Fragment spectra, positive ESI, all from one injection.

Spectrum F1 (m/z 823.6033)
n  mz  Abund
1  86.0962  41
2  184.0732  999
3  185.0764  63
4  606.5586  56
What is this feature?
Ion formula probably C47H85NO8P+. Observed at 13.1 min. CE 30.

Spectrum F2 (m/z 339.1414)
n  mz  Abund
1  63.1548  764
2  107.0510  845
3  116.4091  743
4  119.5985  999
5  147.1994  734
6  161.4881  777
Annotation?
Ion formula probably C15H24NaO7+. This ion alone may not settle the call. Much of the strong signal is not assigned to this ion. The spectrum may be mixed. Observed at 13.1 min. CE 30.

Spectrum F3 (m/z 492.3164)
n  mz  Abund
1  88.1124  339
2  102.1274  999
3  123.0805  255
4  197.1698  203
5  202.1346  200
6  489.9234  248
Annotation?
Low-mass fragments fit 123.0805 C8H11O+, 102.1274 C6H16N+. The spectrum may be mixed. Observed at 13.3 min. CE 30.

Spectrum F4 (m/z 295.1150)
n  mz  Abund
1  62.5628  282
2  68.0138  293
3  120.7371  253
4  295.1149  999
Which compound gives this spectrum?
Ion formula probably C13H20NaO6+. This ion alone may not settle the call. The spectrum may be mixed. Observed at 13.4 min. CE 30.

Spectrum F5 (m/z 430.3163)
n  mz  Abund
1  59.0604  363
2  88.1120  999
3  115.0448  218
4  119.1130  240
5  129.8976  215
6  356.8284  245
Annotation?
Low-mass fragments fit 88.1120 C5H14N+, 59.0604 C2H7N2+. The spectrum may be mixed. Observed at 13.4 min. CE 30.

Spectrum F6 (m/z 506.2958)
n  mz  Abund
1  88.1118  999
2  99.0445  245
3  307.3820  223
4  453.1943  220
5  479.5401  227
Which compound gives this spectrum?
Candidate ion formulas, none certain: C24H44NO10+, score 0.12. Low-mass fragments fit 88.1118 C5H14N+. The spectrum may be mixed. Observed at 13.4 min. CE 30.

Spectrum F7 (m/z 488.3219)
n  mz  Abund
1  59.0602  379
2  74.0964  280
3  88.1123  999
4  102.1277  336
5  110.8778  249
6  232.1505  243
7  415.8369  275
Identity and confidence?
Low-mass fragments fit 102.1277 C6H16N+, 88.1123 C5H14N+, 74.0964 C4H12N+, 59.0602 C2H7N2+. The spectrum may be mixed. Observed at 13.4 min. CE 30.

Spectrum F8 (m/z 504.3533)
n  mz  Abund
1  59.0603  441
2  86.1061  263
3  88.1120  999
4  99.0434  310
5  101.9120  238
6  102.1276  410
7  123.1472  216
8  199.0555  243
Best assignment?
Low-mass fragments fit 102.1276 C6H16N+, 99.0434 C5H7O2+, 88.1120 C5H14N+, 59.0603 C2H7N2+. The spectrum may be mixed. Observed at 13.4 min. CE 30.

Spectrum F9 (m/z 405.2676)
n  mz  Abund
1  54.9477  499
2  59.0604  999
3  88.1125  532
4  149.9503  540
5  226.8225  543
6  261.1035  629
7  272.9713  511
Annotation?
Ion formula probably C20H38NO7+. The selected precursor is its M+1 isotope peak. The spectrum may be mixed. Observed at 13.5 min. CE 30.

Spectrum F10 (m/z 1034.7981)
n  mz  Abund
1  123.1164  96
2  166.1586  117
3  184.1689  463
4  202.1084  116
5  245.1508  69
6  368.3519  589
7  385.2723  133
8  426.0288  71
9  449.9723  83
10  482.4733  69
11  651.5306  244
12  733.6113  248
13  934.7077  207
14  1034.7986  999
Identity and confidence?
Low-mass fragments fit 166.1586 C11H20N+, 123.1164 C9H15+. Observed at 13.5 min. CE 30.

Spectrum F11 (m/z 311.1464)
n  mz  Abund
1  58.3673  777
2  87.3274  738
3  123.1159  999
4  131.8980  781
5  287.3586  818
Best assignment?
Ion formula probably C14H24NaO6+. This ion alone may not settle the call. Much of the strong signal is not assigned to this ion. The spectrum may be mixed. Observed at 13.5 min. CE 30.

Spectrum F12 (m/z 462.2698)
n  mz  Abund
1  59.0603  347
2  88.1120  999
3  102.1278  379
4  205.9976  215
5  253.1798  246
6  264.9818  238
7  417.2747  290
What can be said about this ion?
Low-mass fragments fit 102.1278 C6H16N+, 88.1120 C5H14N+, 59.0603 C2H7N2+. The spectrum may be mixed. Observed at 13.5 min. CE 30.

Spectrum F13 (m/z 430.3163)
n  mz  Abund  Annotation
1  61.6618  243
2  88.1121  999  C5H14N+
3  102.1283  266  C6H16N+
Annotation?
Ion formula probably C23H44NO6+. Estimated probability 0.62. The spectrum may be mixed. Observed at 13.5 min. CE 30.

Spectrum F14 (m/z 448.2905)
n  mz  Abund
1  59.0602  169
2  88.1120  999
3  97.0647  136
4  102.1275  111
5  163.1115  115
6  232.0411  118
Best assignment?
Low-mass fragments fit 163.1115 C11H15O+, 102.1275 C6H16N+, 97.0647 C6H9O+, 88.1120 C5H14N+, 59.0602 C2H7N2+. Observed at 13.5 min. CE 30.

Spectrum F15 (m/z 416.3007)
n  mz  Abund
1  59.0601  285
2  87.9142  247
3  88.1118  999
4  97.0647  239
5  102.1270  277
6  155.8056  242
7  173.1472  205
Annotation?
Candidate ion formulas, none certain: C22H42NO6+, score 0.19. Low-mass fragments fit 97.0647 C6H9O+, 88.1118 C5H14N+, 59.0601 C2H7N2+. The spectrum may be mixed. Observed at 13.5 min. CE 30.

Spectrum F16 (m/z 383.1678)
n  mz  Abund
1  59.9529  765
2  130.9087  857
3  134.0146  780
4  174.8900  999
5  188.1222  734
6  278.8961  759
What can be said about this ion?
Composition C17H28NaO8+; not identified further. This ion alone may not settle the call. The spectrum may be mixed. Observed at 13.6 min. CE 30.

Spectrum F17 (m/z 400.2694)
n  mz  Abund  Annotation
1  88.1122  999  C5H14N+
2  102.1276  384  C6H16N+
3  130.4767  308
4  300.7137  253
Annotation?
Ion formula probably C21H38NO6+. This scan alone may not settle the call. Estimated probability 0.74. The spectrum may be mixed. Observed at 13.6 min. CE 30.

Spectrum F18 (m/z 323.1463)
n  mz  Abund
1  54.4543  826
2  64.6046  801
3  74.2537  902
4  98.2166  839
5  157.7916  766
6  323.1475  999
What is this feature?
Ion formula probably C15H24NaO6+. This ion alone may not settle the call. Much of the strong signal is not assigned to this ion. Observed at 13.6 min. CE 30.

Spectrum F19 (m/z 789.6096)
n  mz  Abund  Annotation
1  184.0731  999  C5H15NO4P+
2  185.0766  339
3  186.0770  186
Annotation?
Ion formula probably C43H86N2O8P+. This ion alone may not settle the call. Estimated probability 0.81. Observed at 13.7 min. CE 30.

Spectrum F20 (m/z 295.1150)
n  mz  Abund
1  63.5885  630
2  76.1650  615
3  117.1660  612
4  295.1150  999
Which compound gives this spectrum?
Ion formula probably C13H20NaO6+. This ion alone may not settle the call. Much of the strong signal is not assigned to this ion. The spectrum may be mixed. Observed at 13.8 min. CE 30.

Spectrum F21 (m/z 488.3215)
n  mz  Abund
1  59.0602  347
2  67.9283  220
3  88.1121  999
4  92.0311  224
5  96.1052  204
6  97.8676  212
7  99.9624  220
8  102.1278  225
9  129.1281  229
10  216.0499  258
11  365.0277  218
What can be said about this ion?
Low-mass fragments fit 102.1278 C6H16N+, 88.1121 C5H14N+, 59.0602 C2H7N2+. The spectrum may be mixed. Observed at 13.9 min. CE 30.

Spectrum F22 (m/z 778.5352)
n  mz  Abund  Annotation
1  164.0089  286  C2H8NNaO4P+
2  184.0737  999
3  185.0772  332
4  186.0783  332
5  465.4838  261
6  537.4865  250  C34H65O4+
7  577.5728  254
Annotation?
Composition C42H78NNaO8P+; not identified further. Likely class: Glycerophospholipids. This scan alone may not settle the call. Estimated probability 0.92. Observed at 13.9 min. CE 30.

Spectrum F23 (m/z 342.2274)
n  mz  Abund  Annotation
1  52.0979  285
2  88.1122  999  C5H14N+
What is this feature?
Ion formula probably C18H32NO5+. This ion alone may not settle the call. Estimated probability 0.89. The spectrum may be mixed. Observed at 13.9 min. CE 30.

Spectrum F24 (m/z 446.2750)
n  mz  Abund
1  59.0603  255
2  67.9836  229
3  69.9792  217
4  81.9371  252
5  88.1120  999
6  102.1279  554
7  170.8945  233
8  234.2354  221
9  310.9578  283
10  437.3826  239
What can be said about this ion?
Low-mass fragments fit 102.1279 C6H16N+, 88.1120 C5H14N+, 59.0603 C2H7N2+. The spectrum may be mixed. Observed at 13.9 min. CE 30.

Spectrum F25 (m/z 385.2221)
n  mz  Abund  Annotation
1  83.8755  708
2  97.0646  959  C6H9O+
3  109.0649  999  C7H9O+
What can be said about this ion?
Ion formula probably C20H33O7+. Estimated probability 0.54. The spectrum may be mixed. Observed at 14.1 min. CE 30.

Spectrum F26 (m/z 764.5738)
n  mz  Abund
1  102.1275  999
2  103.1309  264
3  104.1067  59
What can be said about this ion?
Low-mass fragments fit 104.1067 C5H14NO+, 102.1275 C6H16N+. Observed at 14.2 min. CE 30.

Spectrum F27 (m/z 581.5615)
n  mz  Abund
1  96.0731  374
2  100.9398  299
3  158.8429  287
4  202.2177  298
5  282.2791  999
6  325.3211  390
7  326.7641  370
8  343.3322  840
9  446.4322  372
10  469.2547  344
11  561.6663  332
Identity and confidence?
Ion formula probably C36H73N2O3+. Observed at 14.2 min. CE 30.

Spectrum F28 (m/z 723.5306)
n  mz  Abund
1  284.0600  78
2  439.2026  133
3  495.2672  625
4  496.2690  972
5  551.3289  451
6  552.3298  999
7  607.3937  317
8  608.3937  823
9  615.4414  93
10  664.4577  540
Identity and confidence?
Candidate ion formulas, none certain: C44H71N2O6+, score 0.17. Losses from the precursor: C3H9N to 664.4577. The spectrum may be mixed. Observed at 14.2 min. CE 30.

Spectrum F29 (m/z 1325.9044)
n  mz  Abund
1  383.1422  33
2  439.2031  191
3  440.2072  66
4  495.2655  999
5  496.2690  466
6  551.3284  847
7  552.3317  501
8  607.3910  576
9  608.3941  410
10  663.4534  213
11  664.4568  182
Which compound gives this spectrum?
Ion formula probably C84H127O8P2+. This ion alone may not settle the call. Much of the strong signal is not assigned to this ion. Observed at 14.2 min. CE 30.

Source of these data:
Sample origin: Caenorhabditis elegans
MS platform: Thermo Orbitrap ID-X Tribrid
Run details: genotype: osm-8(dr170) mutant; material: whole worms (day 1 adults); time: day 1 adult; medium: NGM plates with OP50, 51 mM NaCl; method: positive mode lipidomics, C18; sample source: C.Elegans tissue
Data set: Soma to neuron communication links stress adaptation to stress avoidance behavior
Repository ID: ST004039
